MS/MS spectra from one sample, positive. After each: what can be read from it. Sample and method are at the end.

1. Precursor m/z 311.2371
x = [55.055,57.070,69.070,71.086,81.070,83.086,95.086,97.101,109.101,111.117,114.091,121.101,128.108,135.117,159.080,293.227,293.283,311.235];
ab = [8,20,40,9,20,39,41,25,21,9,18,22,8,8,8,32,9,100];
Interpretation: Mass differences fit H2O to 293.227. Low-mass fragments fit 135.117 C10H15+, 121.101 C9H13+, 111.117 C8H15+, 109.101 C8H13+, 97.101 C7H13+, 95.086 C7H11+, 83.086 C6H11+, 81.070 C6H9+, 71.086 C5H11+, 69.070 C5H9+, 57.070 C4H9+, 55.055 C4H7+. No formula scored well. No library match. It comes off at 8.6 min.

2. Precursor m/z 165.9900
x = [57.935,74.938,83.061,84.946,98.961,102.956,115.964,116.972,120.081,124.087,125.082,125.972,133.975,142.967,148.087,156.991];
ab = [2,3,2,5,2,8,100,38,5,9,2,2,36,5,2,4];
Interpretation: Likely inorganic or metal-containing ion. Estimated probability 0.80. It comes off at 8.6 min.

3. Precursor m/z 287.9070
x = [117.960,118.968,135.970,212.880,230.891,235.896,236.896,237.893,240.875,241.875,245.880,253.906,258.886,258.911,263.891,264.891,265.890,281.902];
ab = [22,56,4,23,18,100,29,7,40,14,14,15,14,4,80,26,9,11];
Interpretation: Likely inorganic or metal-containing ion. Estimated probability 0.80. It comes off at 8.7 min.

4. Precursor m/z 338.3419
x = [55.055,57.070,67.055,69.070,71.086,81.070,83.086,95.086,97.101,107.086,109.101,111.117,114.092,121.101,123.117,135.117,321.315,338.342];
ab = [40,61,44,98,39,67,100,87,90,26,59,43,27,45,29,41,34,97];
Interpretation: Ion C22H44NO+, likely [M+H]+ of C22H43NO; structure open. Likely class: Fatty Acyls. Estimated probability 0.93. It comes off at 8.7 min.
Peaks:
- 55.055: C4H7+
- 57.070: C4H9+
- 67.055: C5H7+
- 69.070: C5H9+
- 71.086: C5H11+
- 81.070: C6H9+
- 83.086: C6H11+
- 95.086: C7H11+
- 97.101: C7H13+
- 107.086: C8H11+
- 109.101: C8H13+
- 111.117: C8H15+
- 114.092: C6H12NO+
- 121.101: C9H13+
- 123.117: C9H15+
- 135.117: C10H15+
- 321.315: C22H41O+ (loss of NH3)
- 338.342: C22H44NO+ precursor

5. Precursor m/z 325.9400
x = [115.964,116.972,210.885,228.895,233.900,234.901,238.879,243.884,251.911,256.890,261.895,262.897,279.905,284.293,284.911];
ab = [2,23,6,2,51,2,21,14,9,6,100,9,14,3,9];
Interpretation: Likely inorganic or metal-containing ion. Estimated probability 0.80. It comes off at 8.7 min.

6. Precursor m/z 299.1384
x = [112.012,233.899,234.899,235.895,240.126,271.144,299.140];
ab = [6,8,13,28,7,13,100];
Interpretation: Composition C17H19N2O3+; not identified further. This scan alone may not settle the call. It comes off at 8.7 min.

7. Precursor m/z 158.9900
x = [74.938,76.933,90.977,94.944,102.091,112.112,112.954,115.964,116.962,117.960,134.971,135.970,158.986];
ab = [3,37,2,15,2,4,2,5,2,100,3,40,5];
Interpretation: Likely inorganic or metal-containing ion. Estimated probability 0.80. It comes off at 8.8 min.

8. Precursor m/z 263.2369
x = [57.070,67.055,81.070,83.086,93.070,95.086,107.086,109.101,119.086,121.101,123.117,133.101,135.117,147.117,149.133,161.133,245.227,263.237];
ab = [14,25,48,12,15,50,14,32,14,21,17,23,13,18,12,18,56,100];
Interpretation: Composition C18H31O+; not identified further. Likely class: Fatty Acyls. Estimated probability 1.00. It comes off at 8.8 min.
Peaks:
- 57.070: C4H9+
- 67.055: C5H7+ (loss of C13H24O)
- 81.070: C6H9+ (loss of C12H22O)
- 83.086: C6H11+ (loss of C12H20O)
- 93.070: C7H9+ (loss of C11H22O)
- 95.086: C7H11+ (loss of C11H20O)
- 107.086: C8H11+ (loss of C10H20O)
- 109.101: C8H13+ (loss of C10H18O)
- 119.086: C9H11+ (loss of C9H20O)
- 121.101: C9H13+ (loss of C9H18O)
- 123.117: C9H15+ (loss of C9H16O)
- 133.101: C10H13+ (loss of C8H18O)
- 135.117: C10H15+ (loss of C8H16O)
- 147.117: C11H15+ (loss of C7H16O)
- 149.133: C11H17+ (loss of C7H14O)
- 161.133: C12H17+ (loss of C6H14O)
- 245.227: C18H29+ (loss of H2O)
- 263.237: C18H31O+ precursor

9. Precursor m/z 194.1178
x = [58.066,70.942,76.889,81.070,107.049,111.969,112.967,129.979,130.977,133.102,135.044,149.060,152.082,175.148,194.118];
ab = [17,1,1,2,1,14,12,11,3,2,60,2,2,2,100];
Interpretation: [M]+ of C11H16NO2; best candidate, uncertain: (4-carboxyphenyl)methyl-trimethylazanium, C[N+](C)(C)Cc1ccc(C(=O)O)cc1. Estimated probability 0.55. It comes off at 8.9 min.
Chance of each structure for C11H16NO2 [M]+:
- (4-carboxyphenyl)methyl-trimethylazanium, C[N+](C)(C)Cc1ccc(C(=O)O)cc1: 0.55
- (3-carboxyphenyl)methyl-trimethylazanium, C[N+](C)(C)Cc1cccc(C(=O)O)c1: 0.06
- not listed: 0.39
Peaks:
- 58.066: C3H8N+ (loss of C8H8O2)
- 135.044: C8H7O2+ (loss of C3H9N)
- 194.118: C11H16NO2+ precursor

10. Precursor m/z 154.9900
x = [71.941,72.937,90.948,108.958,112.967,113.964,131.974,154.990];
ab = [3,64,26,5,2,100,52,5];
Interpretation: Likely inorganic or metal-containing ion. Estimated probability 0.80. It comes off at 8.9 min.

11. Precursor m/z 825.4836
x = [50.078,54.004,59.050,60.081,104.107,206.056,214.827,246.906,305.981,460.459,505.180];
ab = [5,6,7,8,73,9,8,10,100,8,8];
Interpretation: Low-mass fragments fit 104.107 C5H14NO+, 60.081 C3H10N+, 59.050 C3H7O+. Often a marker: 104.107 (choline); isomers are possible. No formula scored well. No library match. It comes off at 8.9 min.

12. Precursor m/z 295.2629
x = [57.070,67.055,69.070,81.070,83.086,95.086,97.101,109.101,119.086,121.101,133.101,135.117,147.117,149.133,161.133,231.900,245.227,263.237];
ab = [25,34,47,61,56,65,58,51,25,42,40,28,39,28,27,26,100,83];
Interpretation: Tentatively the lipid FA 18:1;O methyl ester (C19H36O3, [M+H-H2O]+). Estimated probability 0.66. It comes off at 8.9 min.
Peaks:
- 57.070: C4H9+
- 67.055: C5H7+
- 69.070: C5H9+
- 81.070: C6H9+
- 83.086: C6H11+
- 95.086: C7H11+
- 97.101: C7H13+ (loss of C12H22O2)
- 109.101: C8H13+ (loss of C11H22O2)
- 119.086: C9H11+ (loss of C10H24O2)
- 121.101: C9H13+ (loss of C10H22O2)
- 133.101: C10H13+ (loss of C9H22O2)
- 135.117: C10H15+ (loss of C9H20O2)
- 147.117: C11H15+ (loss of C8H20O2)
- 149.133: C11H17+ (loss of C8H18O2)
- 161.133: C12H17+ (loss of C7H18O2)
- 245.227: C18H29+ (loss of CH6O2)
- 263.237: C18H31O+ (loss of CH4O)

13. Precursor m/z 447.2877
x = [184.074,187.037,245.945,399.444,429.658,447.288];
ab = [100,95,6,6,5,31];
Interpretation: Ranked ion formulas (unconfirmed): C23H44O6P+ 0.12. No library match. It comes off at 8.9 min.

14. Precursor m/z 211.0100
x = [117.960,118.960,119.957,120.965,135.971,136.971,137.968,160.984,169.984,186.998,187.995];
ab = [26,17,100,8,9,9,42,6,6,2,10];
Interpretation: Likely inorganic or metal-containing ion. Estimated probability 0.80. It comes off at 9.0 min.

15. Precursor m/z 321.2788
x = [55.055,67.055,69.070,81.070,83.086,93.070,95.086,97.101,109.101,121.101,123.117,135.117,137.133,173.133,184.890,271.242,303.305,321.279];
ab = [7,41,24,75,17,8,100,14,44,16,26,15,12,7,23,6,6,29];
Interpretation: Tentatively the lipid FA 20:2;O methyl ester (C21H38O3, [M+H-H2O]+). Estimated probability 0.85. It comes off at 9.0 min.
Peaks:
- 55.055: C4H7+
- 67.055: C5H7+
- 69.070: C5H9+
- 81.070: C6H9+
- 83.086: C6H11+
- 93.070: C7H9+
- 95.086: C7H11+
- 97.101: C7H13+
- 109.101: C8H13+
- 121.101: C9H13+
- 123.117: C9H15+ (loss of C12H22O2)
- 135.117: C10H15+ (loss of C11H22O2)
- 137.133: C10H17+ (loss of C11H20O2)
- 173.133: C13H17+ (loss of C8H20O2)
- 271.242: C20H31+ (loss of CH6O2)
- 321.279: C21H37O2+ precursor

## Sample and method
Organism: Mus musculus
Acquired on: Q Exactive
Preparation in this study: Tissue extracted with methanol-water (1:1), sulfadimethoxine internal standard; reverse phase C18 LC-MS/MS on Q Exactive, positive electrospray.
Run details: material: ileum; method: reverse phase C18, positive ESI, Q Exactive; extract: methanol-water (1:1)
Dataset: ABX 3D Mouse Plates 1-16
Tags: 3DMouse
